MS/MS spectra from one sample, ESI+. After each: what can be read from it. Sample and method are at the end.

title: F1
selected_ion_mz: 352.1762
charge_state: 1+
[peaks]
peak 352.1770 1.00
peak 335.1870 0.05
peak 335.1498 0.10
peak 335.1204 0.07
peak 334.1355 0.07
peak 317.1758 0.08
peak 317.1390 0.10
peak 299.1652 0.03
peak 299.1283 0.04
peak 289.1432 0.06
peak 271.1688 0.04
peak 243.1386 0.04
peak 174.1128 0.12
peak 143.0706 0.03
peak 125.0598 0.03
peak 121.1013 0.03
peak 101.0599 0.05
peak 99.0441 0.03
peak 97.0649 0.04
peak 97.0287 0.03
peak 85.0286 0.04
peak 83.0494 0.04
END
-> Best ion formula, uncertain: C18H26NO6+. A better scan would help confirm this. Estimated probability 0.80. Eluted at 0.9 min.
Assigned peaks: 352.1770 precursor; 335.1498 C18H23O6+ (NH3 lost); 317.1390 C18H21O5+ (H2O + NH3 lost); 299.1283 C18H19O4+ (2 H2O + NH3 lost); 289.1432 C17H21O4+ (CH5NO2 lost); 243.1386 C16H19O2+ (C2H7NO4 lost); 174.1128 C8H16NO3+ (C10H10O3 lost); 143.0706 C7H11O3+; 125.0598 C7H9O2+; 121.1013 C9H13+; 101.0599 C5H9O2+; 99.0441 C5H7O2+; 97.0649 C6H9O+; 97.0287 C5H5O2+; 85.0286 C4H5O2+; 83.0494 C5H7O+

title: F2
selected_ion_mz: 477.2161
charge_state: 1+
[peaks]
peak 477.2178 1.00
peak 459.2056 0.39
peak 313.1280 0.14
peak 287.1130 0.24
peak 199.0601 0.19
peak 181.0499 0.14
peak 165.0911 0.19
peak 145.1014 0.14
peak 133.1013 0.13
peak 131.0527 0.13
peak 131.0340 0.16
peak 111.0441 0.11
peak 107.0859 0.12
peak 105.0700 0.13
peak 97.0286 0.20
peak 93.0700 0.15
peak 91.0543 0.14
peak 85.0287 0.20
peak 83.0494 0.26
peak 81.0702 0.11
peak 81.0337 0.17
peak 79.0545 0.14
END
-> Neutral losses: H2O to 459.2056. Small ions: 145.1014 C11H13+, 133.1013 C10H13+, 131.0340 C5H7O4+, 111.0441 C6H7O2+, 107.0859 C8H11+, 105.0700 C8H9+, 97.0286 C5H5O2+, 93.0700 C7H9+, 91.0543 C7H7+, 85.0287 C4H5O2+, 83.0494 C5H7O+, 81.0702 C6H9+, 81.0337 C5H5O+, 79.0545 C6H7+. Possible markers: 91.0543 (benzyl or tropylium). Ranked ion formulas (unconfirmed): C22H37O9S+ 0.34. Eluted at 1.0 min.

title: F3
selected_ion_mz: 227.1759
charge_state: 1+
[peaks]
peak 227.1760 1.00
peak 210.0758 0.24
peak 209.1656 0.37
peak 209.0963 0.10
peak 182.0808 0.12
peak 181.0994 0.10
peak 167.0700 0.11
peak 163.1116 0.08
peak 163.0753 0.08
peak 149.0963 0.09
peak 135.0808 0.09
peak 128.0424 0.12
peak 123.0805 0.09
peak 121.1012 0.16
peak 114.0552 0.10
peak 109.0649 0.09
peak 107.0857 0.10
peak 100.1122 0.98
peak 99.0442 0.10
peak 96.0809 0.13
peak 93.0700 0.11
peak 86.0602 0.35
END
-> Best ion formula, uncertain: C12H23N2O2+. Estimated probability 0.81. Eluted at 0.9 min.
Assigned peaks: 227.1760 precursor; 209.1656 C12H21N2O+ (H2O lost); 163.1116 C11H15O+ (CH8N2O lost); 149.0963 C10H13O+ (C2H10N2O lost); 135.0808 C9H11O+ (C3H12N2O lost); 123.0805 C8H11O+ (C4H12N2O lost); 121.1012 C9H13+ (C3H10N2O2 lost); 114.0552 C5H8NO2+ (C7H15N lost); 109.0649 C7H9O+ (C5H14N2O lost); 107.0857 C8H11+ (C4H12N2O2 lost); 100.1122 C6H14N+ (C6H9NO2 lost); 99.0442 C5H7O2+ (C7H16N2 lost); 96.0809 C6H10N+ (C6H13NO2 lost); 93.0700 C7H9+ (C5H14N2O2 lost); 86.0602 C4H8NO+ (C8H15NO lost)

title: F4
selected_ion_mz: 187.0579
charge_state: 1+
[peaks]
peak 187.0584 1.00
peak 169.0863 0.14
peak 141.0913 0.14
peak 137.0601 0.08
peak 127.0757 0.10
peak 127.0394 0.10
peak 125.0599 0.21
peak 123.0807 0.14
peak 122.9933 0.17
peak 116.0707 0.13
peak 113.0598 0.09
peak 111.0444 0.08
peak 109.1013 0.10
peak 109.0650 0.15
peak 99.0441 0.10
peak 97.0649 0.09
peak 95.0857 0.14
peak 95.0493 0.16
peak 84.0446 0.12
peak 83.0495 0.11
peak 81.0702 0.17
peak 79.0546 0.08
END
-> Ion C6H12NaO5+, likely [M+Na]+ of C6H12O5; structure open. Eluted at 0.9 min.

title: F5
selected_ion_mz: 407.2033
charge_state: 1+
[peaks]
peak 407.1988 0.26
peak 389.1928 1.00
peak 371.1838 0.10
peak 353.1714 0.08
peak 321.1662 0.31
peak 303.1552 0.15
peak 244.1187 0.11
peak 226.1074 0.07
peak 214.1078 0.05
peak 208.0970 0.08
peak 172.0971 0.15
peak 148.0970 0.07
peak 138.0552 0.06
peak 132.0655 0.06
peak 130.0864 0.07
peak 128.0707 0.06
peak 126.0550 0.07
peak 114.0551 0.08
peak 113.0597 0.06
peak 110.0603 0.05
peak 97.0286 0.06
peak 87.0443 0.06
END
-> Neutral losses: H2O to 389.1928. Ranked ion formulas (unconfirmed): C17H31N2O9+ 0.72; C18H35N2O4S2+ 0.09. If right, neutral C17H30N2O9, [M+H]+. If C17H31N2O9+: main product ions: 389.1928 C17H29N2O8+, 353.1714 C17H25N2O6+, 321.1662 C13H25N2O7+, 303.1552 C13H23N2O6+, 244.1187 C11H18NO5+, 226.1074 C11H16NO4+, 214.1078 C10H16NO4+, 208.0970 C11H14NO3+, 172.0971 C8H14NO3+, 148.0970 C6H14NO3+, 138.0552 C7H8NO2+, 132.0655 C5H10NO3+, 130.0864 C6H12NO2+, 128.0707 C6H10NO2+, 126.0550 C6H8NO2+, 114.0551 C5H8NO2+, 113.0597 C6H9O2+, 110.0603 C6H8NO+, 97.0286 C5H5O2+, 87.0443 C4H7O2+. Eluted at 0.9 min.

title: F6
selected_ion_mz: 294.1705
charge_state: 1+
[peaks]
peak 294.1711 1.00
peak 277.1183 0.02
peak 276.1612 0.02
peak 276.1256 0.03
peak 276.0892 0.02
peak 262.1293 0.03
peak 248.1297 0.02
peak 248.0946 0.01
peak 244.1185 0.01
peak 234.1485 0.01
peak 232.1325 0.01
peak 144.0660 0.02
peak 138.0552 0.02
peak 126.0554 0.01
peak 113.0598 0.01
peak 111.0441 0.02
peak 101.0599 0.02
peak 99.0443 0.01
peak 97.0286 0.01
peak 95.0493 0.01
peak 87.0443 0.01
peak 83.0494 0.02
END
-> Best ion formula, uncertain: C16H24NO4+. Estimated probability 0.76. Eluted at 1.0 min.
Assigned peaks: 294.1711 precursor; 234.1485 C14H20NO2+ (C2H4O2 lost); 144.0660 C6H10NO3+ (C10H14O lost); 138.0552 C7H8NO2+ (C9H16O2 lost); 126.0554 C6H8NO2+ (C10H16O2 lost); 113.0598 C6H9O2+ (C10H15NO2 lost); 111.0441 C6H7O2+ (C10H17NO2 lost); 101.0599 C5H9O2+ (C11H15NO2 lost); 99.0443 C5H7O2+ (C11H17NO2 lost); 97.0286 C5H5O2+ (C11H19NO2 lost); 95.0493 C6H7O+ (C10H17NO3 lost); 87.0443 C4H7O2+; 83.0494 C5H7O+

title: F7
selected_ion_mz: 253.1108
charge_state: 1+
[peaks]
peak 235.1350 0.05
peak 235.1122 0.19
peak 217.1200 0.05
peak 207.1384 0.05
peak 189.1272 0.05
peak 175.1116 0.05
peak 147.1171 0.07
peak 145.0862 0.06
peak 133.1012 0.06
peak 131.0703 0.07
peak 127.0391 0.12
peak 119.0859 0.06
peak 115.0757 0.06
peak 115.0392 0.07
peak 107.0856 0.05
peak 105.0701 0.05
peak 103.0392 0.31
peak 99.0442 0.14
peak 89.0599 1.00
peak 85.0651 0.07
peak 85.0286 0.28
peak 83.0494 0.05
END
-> Small ions: 147.1171 C11H15+, 145.0862 C7H13O3+, 133.1012 C10H13+, 131.0703 C6H11O3+, 119.0859 C9H11+, 115.0757 C6H11O2+, 107.0856 C8H11+, 105.0701 C8H9+, 103.0392 C4H7O3+, 89.0599 C4H9O2+, 85.0651 C5H9O+, 83.0494 C5H7O+. Possible markers: 89.0599 (polyethylene glycol unit). Ranked ion formulas (unconfirmed): C10H21O5S+ 0.21. Eluted at 1.0 min.

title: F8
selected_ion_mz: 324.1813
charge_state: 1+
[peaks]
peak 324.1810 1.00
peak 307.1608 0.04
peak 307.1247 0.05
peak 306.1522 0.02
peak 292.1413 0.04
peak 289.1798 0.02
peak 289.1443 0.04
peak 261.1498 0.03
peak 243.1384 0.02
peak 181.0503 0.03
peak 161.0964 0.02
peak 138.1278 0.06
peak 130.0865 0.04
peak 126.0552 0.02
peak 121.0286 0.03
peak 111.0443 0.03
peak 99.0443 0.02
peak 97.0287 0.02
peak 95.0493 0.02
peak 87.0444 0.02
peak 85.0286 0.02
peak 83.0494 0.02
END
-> Best ion formula, uncertain: C17H26NO5+. Estimated probability 0.66. Eluted at 0.9 min.
Assigned peaks: 324.1810 precursor; 289.1443 C17H21O4+ (H2O + NH3 lost); 261.1498 C16H21O3+ (CH5NO2 lost); 243.1384 C16H19O2+ (CH7NO3 lost); 181.0503 C9H9O4+ (C8H17NO lost); 161.0964 C11H13O+ (C6H13NO4 lost); 138.1278 C9H16N+ (C8H10O5 lost); 130.0865 C6H12NO2+ (C11H14O3 lost); 126.0552 C6H8NO2+ (C11H18O3 lost); 121.0286 C7H5O2+; 111.0443 C6H7O2+; 99.0443 C5H7O2+; 97.0287 C5H5O2+; 95.0493 C6H7O+; 87.0444 C4H7O2+; 85.0286 C4H5O2+; 83.0494 C5H7O+

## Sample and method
Source given for the study: environmental samples
Instrument: Q Exactive
Study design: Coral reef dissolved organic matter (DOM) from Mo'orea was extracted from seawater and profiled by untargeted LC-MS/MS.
Setting: coral reef, Mo'orea
Method: Q Exactive LC-MS/MS, PPL extract
Material: seawater DOM (PPL extract)
Study: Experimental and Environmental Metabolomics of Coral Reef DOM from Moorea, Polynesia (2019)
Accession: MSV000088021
